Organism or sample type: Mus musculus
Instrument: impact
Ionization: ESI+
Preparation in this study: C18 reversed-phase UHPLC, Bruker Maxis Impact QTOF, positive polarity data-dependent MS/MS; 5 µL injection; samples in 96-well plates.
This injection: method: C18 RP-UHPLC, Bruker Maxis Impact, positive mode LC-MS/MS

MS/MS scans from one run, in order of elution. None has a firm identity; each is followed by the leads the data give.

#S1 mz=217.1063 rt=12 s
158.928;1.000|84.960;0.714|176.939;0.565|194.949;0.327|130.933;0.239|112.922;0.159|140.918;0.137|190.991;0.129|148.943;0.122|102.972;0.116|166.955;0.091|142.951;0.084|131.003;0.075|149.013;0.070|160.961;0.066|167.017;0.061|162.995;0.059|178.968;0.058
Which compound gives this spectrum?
Reads as inorganic or metal-containing ion.

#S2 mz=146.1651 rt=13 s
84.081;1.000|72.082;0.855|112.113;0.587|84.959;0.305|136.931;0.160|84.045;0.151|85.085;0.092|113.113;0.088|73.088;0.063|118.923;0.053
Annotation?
Likely spermidine, NCCCCNCCCN (C7H19N3, [M+H]+). Much of the strong signal is not assigned to this ion.

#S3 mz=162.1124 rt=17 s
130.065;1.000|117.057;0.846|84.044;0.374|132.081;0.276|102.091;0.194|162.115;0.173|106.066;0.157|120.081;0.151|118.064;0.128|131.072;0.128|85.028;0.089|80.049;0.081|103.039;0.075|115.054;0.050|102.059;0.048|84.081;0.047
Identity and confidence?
Ion formula C7H16NO3+; adduct and structure open. Much of the strong signal is not assigned to this ion.

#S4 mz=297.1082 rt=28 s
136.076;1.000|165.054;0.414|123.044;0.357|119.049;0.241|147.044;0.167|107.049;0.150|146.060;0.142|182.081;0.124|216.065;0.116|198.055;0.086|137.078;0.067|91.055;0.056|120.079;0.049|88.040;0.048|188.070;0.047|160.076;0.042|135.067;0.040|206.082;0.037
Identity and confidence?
Likely Aspartyltyrosine, NC(CC(=O)O)C(=O)NC(Cc1ccc(O)cc1)C(=O)O or a close isomer (C13H16N2O6, [M+H]+). Likely class: Carboxylic acids and derivatives.
Candidates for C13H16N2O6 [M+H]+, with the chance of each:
  0.70 Aspartyltyrosine, NC(CC(=O)O)C(=O)NC(Cc1ccc(O)cc1)C(=O)O
  0.03 NC(CC(=O)NC(Cc1ccc(O)cc1)C(=O)O)C(=O)O
  0.27 something else
Assigned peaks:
  m/z 216.065 C12H10NO3+
  m/z 198.055 C12H8NO2+
  m/z 188.070 C11H10NO2+
  m/z 182.081 C9H12NO3+
  m/z 165.054 C9H9O3+
  m/z 160.076 C10H10NO+
  m/z 147.044 C9H7O2+
  m/z 146.060 C9H8NO+
  m/z 136.076 C8H10NO+
  m/z 123.044 C7H7O2+
  m/z 119.049 C8H7O+
  m/z 107.049 C7H7O+
  m/z 91.055 C7H7+
  m/z 88.040 C3H6NO2+

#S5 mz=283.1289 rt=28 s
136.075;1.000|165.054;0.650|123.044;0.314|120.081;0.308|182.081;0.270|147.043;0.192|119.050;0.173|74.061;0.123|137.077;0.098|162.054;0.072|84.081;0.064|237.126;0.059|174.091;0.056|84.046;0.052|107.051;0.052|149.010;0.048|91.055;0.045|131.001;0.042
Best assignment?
Tentatively Thr-Tyr, CC(O)C(N)C(=O)NC(Cc1ccc(O)cc1)C(=O)O or a related isomer (C13H18N2O5, [M+H]+). Likely class: Carboxylic acids and derivatives.
Candidates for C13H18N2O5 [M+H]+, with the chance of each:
  0.61 Thr-Tyr, CC(O)C(N)C(=O)NC(Cc1ccc(O)cc1)C(=O)O
  0.04 CC(OC(=O)C(N)Cc1ccc(O)cc1)C(N)C(=O)O
  0.03 CC(N)C(O)C(=O)NC(Cc1ccc(O)cc1)C(=O)O (in silico)
  0.32 something else
Assigned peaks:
  m/z 182.081 C9H12NO3+
  m/z 174.091 C11H12NO+
  m/z 165.054 C9H9O3+
  m/z 162.054 C9H8NO2+
  m/z 147.043 C9H7O2+
  m/z 136.075 C8H10NO+
  m/z 123.044 C7H7O2+
  m/z 119.050 C8H7O+
  m/z 91.055 C7H7+
  m/z 84.081 C5H10N+
  m/z 74.061 C3H8NO+

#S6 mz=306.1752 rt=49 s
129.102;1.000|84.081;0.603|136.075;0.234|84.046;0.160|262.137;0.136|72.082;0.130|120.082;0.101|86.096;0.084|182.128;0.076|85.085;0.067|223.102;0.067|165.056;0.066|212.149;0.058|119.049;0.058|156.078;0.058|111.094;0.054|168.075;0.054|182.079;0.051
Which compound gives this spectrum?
Fragments with one fitting formula: 86.096 C5H12N+, 84.081 C5H10N+, 84.046 C4H6NO+, 72.082 C4H10N+. No formula scored well. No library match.

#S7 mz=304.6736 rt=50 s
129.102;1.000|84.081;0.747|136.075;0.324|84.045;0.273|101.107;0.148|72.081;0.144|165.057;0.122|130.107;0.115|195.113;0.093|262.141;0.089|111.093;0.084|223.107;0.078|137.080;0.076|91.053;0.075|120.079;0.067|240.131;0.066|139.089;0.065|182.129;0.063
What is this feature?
Fragments with one fitting formula: 101.107 C5H13N2+, 84.081 C5H10N+, 84.045 C4H6NO+, 72.081 C4H10N+. No formula scored well. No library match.

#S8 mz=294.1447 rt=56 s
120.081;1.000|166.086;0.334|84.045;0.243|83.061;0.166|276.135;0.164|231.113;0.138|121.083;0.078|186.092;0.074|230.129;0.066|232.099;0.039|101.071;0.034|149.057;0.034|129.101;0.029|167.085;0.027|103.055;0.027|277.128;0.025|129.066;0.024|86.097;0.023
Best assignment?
Likely Gln-Phe, NC(=O)CCC(N)C(=O)NC(Cc1ccccc1)C(=O)O or a close isomer (C14H19N3O4, [M+H]+). Likely class: Carboxylic acids and derivatives.
Candidates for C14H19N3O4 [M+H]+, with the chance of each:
  0.75 Gln-Phe, NC(=O)CCC(N)C(=O)NC(Cc1ccccc1)C(=O)O
  0.25 something else
Assigned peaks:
  m/z 276.135 C14H18N3O3+
  m/z 231.113 C13H15N2O2+
  m/z 230.129 C13H16N3O+
  m/z 186.092 C12H12NO+
  m/z 166.086 C9H12NO2+
  m/z 84.045 C4H6NO+
  m/z 83.061 C4H7N2+
